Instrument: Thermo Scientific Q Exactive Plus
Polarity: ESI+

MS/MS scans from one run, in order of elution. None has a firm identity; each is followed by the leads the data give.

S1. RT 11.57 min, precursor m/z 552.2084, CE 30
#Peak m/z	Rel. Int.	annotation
73.0290	36	C3H5O2+
80.0549	15
87.0443	28	C4H7O2+
88.0234	23
89.0600	89	C4H9O2+
102.0678	13
110.0365	68	C6H6O2+•
124.0809	9
133.0862	50	C6H13O3+
149.0237	47	C8H5O3+
177.1125	20	C8H17O4+
193.0499	100	C10H9O4+
221.1391	9	C10H21O5+
237.0763	80	C12H13O5+
281.1028	9	C14H17O6+
325.1290	22	C16H21O7+
341.0667	12
385.0926	66
429.1189	86
430.1223	11
473.1453	10	C24H25O10+
517.1713	42	C26H29O11+
Interpretation: C26H34NO12+; most likely C26H30O12 as [M+NH4]+. No structure assigned. (p = 0.78) The spectrum may be mixed.

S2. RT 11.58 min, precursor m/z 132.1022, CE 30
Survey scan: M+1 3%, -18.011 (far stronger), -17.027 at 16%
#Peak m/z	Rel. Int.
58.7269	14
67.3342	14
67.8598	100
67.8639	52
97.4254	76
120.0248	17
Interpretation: Composition C6H14NO2+; not identified further. A better scan would help confirm this. Some main peaks are unassigned, so the spectrum may be mixed.

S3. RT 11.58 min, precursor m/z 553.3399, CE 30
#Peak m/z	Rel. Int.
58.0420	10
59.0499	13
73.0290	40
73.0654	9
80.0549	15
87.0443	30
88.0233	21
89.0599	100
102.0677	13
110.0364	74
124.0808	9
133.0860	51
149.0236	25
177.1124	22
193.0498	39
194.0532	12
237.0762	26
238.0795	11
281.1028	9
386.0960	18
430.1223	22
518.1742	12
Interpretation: Low-mass fragments fit 133.0860 C6H13O3+, 89.0599 C4H9O2+, 87.0443 C4H7O2+, 73.0654 C4H9O+, 73.0290 C3H5O2+, 59.0499 C3H7O+. Possible markers: 133.0860 (polyethylene glycol unit), 89.0599 (polyethylene glycol unit). Tentative formulas, best first: C29H50N2O6P+ (76% of fragment height). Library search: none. The spectrum may be mixed.

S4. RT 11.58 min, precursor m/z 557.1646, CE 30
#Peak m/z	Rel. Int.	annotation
58.0420	7
61.9074	5
73.0290	28	C3H5O2+
73.0654	6	C4H9O+
80.0549	10
87.0443	23	C4H7O2+
88.0233	14
89.0599	63	C4H9O2+
102.0677	11
103.0390	6	C4H7O3+
110.0364	46	C6H6O2+•
124.0809	8
133.0861	36	C6H13O3+
146.0939	5
149.0237	13	C8H5O3+
177.1124	15	C8H17O4+
193.0498	19	C10H9O4+
199.1255	4
221.1388	6	C10H21O5+
237.0763	19	C12H13O5+
281.1024	6	C14H17O6+
557.1639	100	C26H30NaO12+ (precursor)
Interpretation: C26H30NaO12+; most likely C26H30O12 as [M+Na]+. No structure assigned. This ion alone may not settle the call. (p = 0.72) The spectrum may be mixed.

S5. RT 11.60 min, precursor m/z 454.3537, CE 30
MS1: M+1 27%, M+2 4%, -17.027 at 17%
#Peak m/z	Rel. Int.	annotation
59.0498	15	C3H7O+
89.0600	16
95.0857	33	C7H11+
110.0363	21	C6H6O2+•
143.0859	14	C11H11+
145.1014	25	C11H13+
159.1169	13	C12H15+
169.1016	24	C13H13+
183.1175	16	C14H15+
225.1649	14	C17H21+
239.1798	20	C18H23+
251.1801	50
269.1903	14
283.2068	22
287.2014	13
347.2741	41
365.2848	100	C26H37O+
366.2882	13
383.2954	93	C26H39O2+
384.2993	13
401.3058	81	C26H41O3+
419.3166	63	C26H43O4+
Interpretation: C26H48NO5+; most likely C26H44O5 as [M+NH4]+. No structure assigned. Class: Steroids and steroid derivatives. (p = 0.78)

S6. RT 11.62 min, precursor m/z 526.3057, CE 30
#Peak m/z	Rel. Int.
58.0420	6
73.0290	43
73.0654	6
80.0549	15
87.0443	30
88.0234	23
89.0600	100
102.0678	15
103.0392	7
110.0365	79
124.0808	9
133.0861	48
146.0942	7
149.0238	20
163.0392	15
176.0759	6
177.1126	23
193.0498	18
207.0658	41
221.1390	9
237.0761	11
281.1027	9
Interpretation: Low-mass fragments fit 133.0861 C6H13O3+, 103.0392 C4H7O3+, 89.0600 C4H9O2+, 87.0443 C4H7O2+, 73.0654 C4H9O+, 73.0290 C3H5O2+. Possible markers: 133.0861 (polyethylene glycol unit), 89.0600 (polyethylene glycol unit). No confident formula. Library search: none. The spectrum may be mixed.

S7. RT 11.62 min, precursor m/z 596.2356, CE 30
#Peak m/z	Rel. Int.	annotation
58.0421	9
73.0290	40	C3H5O2+
73.0654	11	C4H9O+
80.0549	15
87.0443	30	C4H7O2+
88.0234	18
89.0600	100	C4H9O2+
102.0677	15
110.0365	61	C6H6O2+•
117.0912	6	C6H13O2+
124.0809	10
133.0861	51	C6H13O3+
149.0237	27	C8H5O3+
177.1124	23	C8H17O4+
193.0499	54	C10H9O4+
221.1390	10	C10H21O5+
237.0763	40	C12H13O5+
281.1026	10	C14H17O6+
341.0663	7
385.0924	39
429.1189	55
561.1979	14	C28H33O12+
Interpretation: Best ion formula, uncertain: C28H38NO13+. (p = 0.50) The spectrum may be mixed.

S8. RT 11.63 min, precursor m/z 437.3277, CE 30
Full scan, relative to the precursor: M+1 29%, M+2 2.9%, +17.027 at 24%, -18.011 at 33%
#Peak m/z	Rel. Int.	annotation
81.0703	16	C6H9+
88.0236	16
89.0600	36
95.0857	69	C7H11+
105.0698	18	C8H9+
107.0857	17	C8H11+
109.1017	15	C8H13+
110.0366	55	C6H6O2+•
113.0963	34	C7H13O+
121.1016	15	C9H13+
133.0863	21
145.1018	19	C11H13+
147.1175	19	C11H15+
159.1170	15	C12H15+
213.1642	47	C16H21+
231.1748	21	C16H23O+
347.2740	31	C26H35+
365.2847	90	C26H37O+
383.2954	100	C26H39O2+
401.3061	95	C26H41O3+
419.3175	34	C26H43O4+
437.3241	46	C26H45O5+ (precursor)
Interpretation: C26H45O5+; most likely C26H44O5 as [M+H]+. No structure assigned. Class: Steroids and steroid derivatives. (p = 0.83)

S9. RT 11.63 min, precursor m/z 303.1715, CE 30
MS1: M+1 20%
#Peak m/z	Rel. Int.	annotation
81.0703	2
95.0858	3	C7H11+
112.0765	3	C6H10NO+
124.0760	5	C7H10NO+
138.0919	2	C8H12NO+
148.0766	4	C9H10NO+
166.0867	12	C9H12NO2+
180.1024	14	C10H14NO2+
215.1181	5	C13H15N2O+
230.1416	4
243.1501	55	C15H19N2O+
244.1525	5
274.1293	2
285.1598	4	C17H21N2O2+
303.1711	100	C17H23N2O3+ (precursor)
Interpretation: Tentatively CCC1=C(C)C(=O)NC1=Cc1[nH]c(C)c(CCC(=O)O)c1C or a related isomer (C17H22N2O3, [M+H]+). Class: Tetrapyrroles and derivatives. (p = 0.51).
Ranked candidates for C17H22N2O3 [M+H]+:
- 29% CCC1=C(C)C(=O)NC1=Cc1[nH]c(C)c(CCC(=O)O)c1C
- 5% CCC1=C(CC)C(=Cc2[nH]cc(CCC(=O)O)c2C)NC1=O
- 4% CCC1=C(C)C(=O)NC1=Cc1cc(C)c(CCCC(=O)O)[nH]1
- 62% other

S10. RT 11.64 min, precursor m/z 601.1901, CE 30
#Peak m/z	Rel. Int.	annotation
58.0420	9
73.0290	43	C3H5O2+
73.0654	11	C4H9O+
80.0549	17
87.0443	34	C4H7O2+
88.0234	20
89.0599	100	C4H9O2+
102.0677	18
103.0391	6	C4H7O3+
110.0364	66	C6H6O2+•
117.0912	6	C6H13O2+
124.0808	11
133.0861	54	C6H13O3+
146.0940	6
149.0237	14	C8H5O3+
177.1125	25	C8H17O4+
193.0499	16	C10H9O4+
199.1256	7
221.1389	10	C10H21O5+
237.0763	10	C12H13O5+
281.1028	6	C14H17O6+
601.1904	20	C28H34NaO13+ (precursor)
Interpretation: Best ion formula, uncertain: C28H34NaO13+. This ion alone may not settle the call. (p = 0.69) The spectrum may be mixed.

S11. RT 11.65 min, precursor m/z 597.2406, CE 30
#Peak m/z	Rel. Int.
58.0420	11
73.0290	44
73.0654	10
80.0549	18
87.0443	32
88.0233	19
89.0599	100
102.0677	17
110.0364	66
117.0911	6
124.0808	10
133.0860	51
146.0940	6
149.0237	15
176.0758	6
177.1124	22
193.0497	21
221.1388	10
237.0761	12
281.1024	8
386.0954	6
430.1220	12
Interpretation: Low-mass fragments fit 133.0860 C6H13O3+, 117.0911 C6H13O2+, 89.0599 C4H9O2+, 87.0443 C4H7O2+, 73.0654 C4H9O+, 73.0290 C3H5O2+. Possible markers: 133.0860 (polyethylene glycol unit), 89.0599 (polyethylene glycol unit). No confident formula. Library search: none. The spectrum may be mixed.

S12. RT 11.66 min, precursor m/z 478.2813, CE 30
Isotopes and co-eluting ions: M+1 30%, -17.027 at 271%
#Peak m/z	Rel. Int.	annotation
73.0290	47	C3H5O2+
81.0339	56	C5H5O+
87.0445	23	C4H7O2+
88.0234	28
89.0599	72
95.0493	18	C6H7O+
110.0365	91	C6H6O2+•
123.0447	19	C7H7O2+
133.0861	47
157.1018	22	C12H13+
171.1170	36	C13H15+
197.1324	19	C15H17+
239.1439	19	C17H19O+
243.1375	21	C16H19O2+
273.1853	26	C18H25O2+
303.1593	42	C18H23O4+
355.2279	100	C23H31O3+
367.1917	21	C23H27O4+
385.2017	33	C23H29O5+
425.2327	63	C26H33O5+
443.2422	24	C26H35O6+
461.2531	89	C26H37O7+
Interpretation: C26H40NO7+; most likely C26H36O7 as [M+NH4]+. No structure assigned. This ion alone may not settle the call. (p = 0.80)

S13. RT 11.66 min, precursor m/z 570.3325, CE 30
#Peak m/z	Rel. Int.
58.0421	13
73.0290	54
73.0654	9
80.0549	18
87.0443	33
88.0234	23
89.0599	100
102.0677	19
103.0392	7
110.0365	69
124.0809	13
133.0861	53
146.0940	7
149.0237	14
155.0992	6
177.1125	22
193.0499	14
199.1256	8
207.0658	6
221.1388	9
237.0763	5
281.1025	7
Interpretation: Low-mass fragments fit 133.0861 C6H13O3+, 103.0392 C4H7O3+, 89.0599 C4H9O2+, 87.0443 C4H7O2+, 73.0654 C4H9O+, 73.0290 C3H5O2+. Possible markers: 133.0861 (polyethylene glycol unit), 89.0599 (polyethylene glycol unit). Tentative formulas, best first: C27H54ClNO7P+ (86% of fragment height). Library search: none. The spectrum may be mixed.

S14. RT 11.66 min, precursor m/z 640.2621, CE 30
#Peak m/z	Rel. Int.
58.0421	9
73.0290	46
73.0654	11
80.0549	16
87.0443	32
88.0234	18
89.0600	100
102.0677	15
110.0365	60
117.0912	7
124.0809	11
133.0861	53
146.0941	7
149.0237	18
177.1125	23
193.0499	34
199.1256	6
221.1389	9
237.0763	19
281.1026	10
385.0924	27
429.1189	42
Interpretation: Low-mass fragments fit 133.0861 C6H13O3+, 117.0912 C6H13O2+, 89.0600 C4H9O2+, 87.0443 C4H7O2+, 73.0654 C4H9O+, 73.0290 C3H5O2+. Possible markers: 133.0861 (polyethylene glycol unit), 89.0600 (polyethylene glycol unit). No confident formula. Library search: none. The spectrum may be mixed.

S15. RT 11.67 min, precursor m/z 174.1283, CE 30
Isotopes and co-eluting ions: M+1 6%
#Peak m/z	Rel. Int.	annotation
67.9746	11
87.0445	2
88.0219	2
91.0543	3	C7H7+
118.0651	5	C8H8N+
130.0331	2
131.0729	1
131.0854	3	C10H11+
132.0809	17	C9H10N+
145.0889	4	C10H11N+•
151.9389	1
157.1015	3	C12H13+
158.0974	2	C11H12N+
159.1044	5	C11H13N+•
174.1279	100	C12H16N+ (precursor)
Interpretation: [M+H]+ of C12H15N; probably 2,2,4-Trimethyl-1,2-dihydroquinoline, CC1=CC(C)(C)Nc2ccccc21 or a near isomer. Class: Quinolines and derivatives. (p = 0.84).
Ranked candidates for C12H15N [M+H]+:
- 44% 2,2,4-Trimethyl-1,2-dihydroquinoline, CC1=CC(C)(C)Nc2ccccc21
- 56% other

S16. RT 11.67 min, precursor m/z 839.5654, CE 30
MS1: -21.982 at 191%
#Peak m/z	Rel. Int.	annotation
67.9132	6
73.0290	38	C3H5O2+
73.0653	14	C4H9O+
80.0548	13
87.0443	41	C4H7O2+
88.0233	12
89.0599	100
102.0676	12
103.0391	9	C4H7O3+
110.0364	44	C6H6O2+•
113.0599	6	C6H9O2+
117.0911	12	C6H13O2+
124.0808	8
133.0861	49
149.0237	9	C8H5O3+
177.1124	22
193.0499	12	C10H9O4+
199.1259	7
221.1391	9
237.0761	7	C12H13O5+
281.1025	7	C14H17O6+
431.2770	8	C24H40NaO5+
Interpretation: [2M+Na]+ of C24H40O5; probably cholic acid, CC(CCC(=O)O)C1CCC2C3C(O)CC4CC(O)CCC4(C)C3CC(O)C12C or a near isomer. Class: Steroids and steroid derivatives. This ion alone may not settle the call. (p = 0.76)

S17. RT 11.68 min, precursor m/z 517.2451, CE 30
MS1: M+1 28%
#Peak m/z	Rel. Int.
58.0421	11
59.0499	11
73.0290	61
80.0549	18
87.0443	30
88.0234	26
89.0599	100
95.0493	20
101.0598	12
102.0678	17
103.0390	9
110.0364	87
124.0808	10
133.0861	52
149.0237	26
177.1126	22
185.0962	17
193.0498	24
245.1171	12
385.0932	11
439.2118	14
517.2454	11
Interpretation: Low-mass fragments fit 133.0861 C6H13O3+, 103.0390 C4H7O3+, 101.0598 C5H9O2+, 95.0493 C6H7O+, 89.0599 C4H9O2+, 87.0443 C4H7O2+, 73.0290 C3H5O2+, 59.0499 C3H7O+. Possible markers: 133.0861 (polyethylene glycol unit), 89.0599 (polyethylene glycol unit). Tentative formulas, best first: C28H37O9+ (84% of fragment height). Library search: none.

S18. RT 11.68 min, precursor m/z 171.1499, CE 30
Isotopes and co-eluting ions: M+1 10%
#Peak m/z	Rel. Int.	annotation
55.0549	4	C4H7+
59.0498	2
69.0705	12	C5H9+
72.0450	67	C3H6NO+
83.0859	23	C6H11+
89.0712	88	C3H9N2O+
90.0748	2
111.0807	2
125.1325	3
125.9610	2
129.0703	3
130.9662	2
143.0853	2
148.9769	7
156.0938	5
171.1495	100	C9H19N2O+ (precursor)
Interpretation: C9H19N2O+; most likely C9H18N2O as [M+H]+. No structure assigned. (p = 0.89).
Ranked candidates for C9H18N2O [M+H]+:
- 28% 3-Cyclohexyl-1,1-dimethylurea, CN(C)C(=O)NC1CCCCC1
- 72% other

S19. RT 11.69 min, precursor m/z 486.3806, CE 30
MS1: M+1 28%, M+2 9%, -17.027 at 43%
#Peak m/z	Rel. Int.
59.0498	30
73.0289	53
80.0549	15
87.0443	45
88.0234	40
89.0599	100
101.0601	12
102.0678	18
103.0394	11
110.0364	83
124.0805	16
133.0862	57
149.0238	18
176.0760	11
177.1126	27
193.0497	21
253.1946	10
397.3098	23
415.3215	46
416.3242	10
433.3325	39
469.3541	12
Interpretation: Losses from the precursor: NH3 to 469.3541. Tentative formulas, best first: C27H52NO6+ (84% of fragment height). If right, neutral C27H48O6, [M+NH4]+. Assuming C27H52NO6+: assigned ions: 469.3541 C27H49O6+, 433.3325 C27H45O4+, 415.3215 C27H43O3+, 397.3098 C27H41O2+, 253.1946 C19H25+, 193.0497 C10H9O4+, 149.0238 C8H5O3+, 103.0394 C4H7O3+, 101.0601 C5H9O2+, 87.0443 C4H7O2+, 73.0289 C3H5O2+, 59.0498 C3H7O+. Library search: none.

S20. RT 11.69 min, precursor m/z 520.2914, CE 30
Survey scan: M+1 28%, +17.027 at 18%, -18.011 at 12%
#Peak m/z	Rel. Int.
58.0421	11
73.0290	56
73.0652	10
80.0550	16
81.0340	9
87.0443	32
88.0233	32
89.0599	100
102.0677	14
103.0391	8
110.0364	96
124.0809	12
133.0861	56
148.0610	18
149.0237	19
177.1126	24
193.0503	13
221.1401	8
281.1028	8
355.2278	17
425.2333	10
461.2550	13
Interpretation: Tentative formulas, best first: C28H42NO8+ (80% of fragment height). Assuming C28H42NO8+: peaks explained: 461.2550 C26H37O7+, 425.2333 C26H33O5+, 355.2278 C23H31O3+, 281.1028 C14H17O6+, 193.0503 C10H9O4+, 149.0237 C8H5O3+, 103.0391 C4H7O3+, 87.0443 C4H7O2+, 81.0340 C5H5O+, 73.0652 C4H9O+, 73.0290 C3H5O2+. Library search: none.

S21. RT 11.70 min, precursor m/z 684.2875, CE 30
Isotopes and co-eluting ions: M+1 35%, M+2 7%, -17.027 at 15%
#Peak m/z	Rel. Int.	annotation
73.0290	20	C3H5O2+
73.0654	5	C4H9O+
80.0548	6
87.0443	17	C4H7O2+
88.0233	6
89.0599	57	C4H9O2+
102.0677	6
110.0364	25	C6H6O2+•
133.0860	31	C6H13O3+
149.0236	20	C8H5O3+
177.1123	13	C8H17O4+
193.0498	49	C10H9O4+
237.0761	31	C12H13O5+
281.1024	11	C14H17O6+
341.0661	11	C18H13O7+
359.0765	8	C18H15O8+
385.0921	47
429.1185	100
430.1218	12
473.1449	13
649.2495	11	C32H41O14+
667.2606	12	C32H43O15+
Interpretation: Best ion formula, uncertain: C32H46NO15+. (p = 0.68)

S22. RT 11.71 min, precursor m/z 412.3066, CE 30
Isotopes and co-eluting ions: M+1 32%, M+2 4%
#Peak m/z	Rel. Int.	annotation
59.0499	6	C3H7O+
87.0444	5	C4H7O2+
89.0599	5
107.0859	5	C8H11+
110.0366	4
149.0239	12	C8H5O3+
159.1177	5	C12H15+
171.1172	6	C13H15+
193.0499	10	C10H9O4+
213.1280	4
213.1645	7	C16H21+
231.1384	4
237.0762	5
281.1024	5
281.2270	8	C21H29+
323.2368	10	C23H31O+
341.2481	100	C23H33O2+
342.2500	9
359.2589	52	C23H35O3+
360.2621	5
377.2701	9	C23H37O4+
412.3066	5	C23H42NO5+ (precursor)
Interpretation: [M+NH4]+ of C23H38O5; probably Norcholic acid, CC(CC(=O)O)C1CCC2C3C(O)CC4CC(O)CCC4(C)C3CC(O)C12C or a near isomer. Class: Steroids and steroid derivatives. (p = 0.75).
Ranked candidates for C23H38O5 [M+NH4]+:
- 28% Norcholic acid, CC(CC(=O)O)C1CCC2C3C(O)CC4CC(O)CCC4(C)C3CC(O)C12C
- 7% CC(CCC(=O)O)C1CCC2C1C(O)CC1C2C(O)CC2CC(O)CCC21C
- 5% CC(CCC(=O)O)C1CCC2C3C(O)CC4CC(O)CCC4C3CC(O)C12C
- 3% Noravicholic acid, CC(CC(=O)O)C1C(O)CC2C3C(O)CC4CC(O)CCC4(C)C3CCC21C
- 57% other
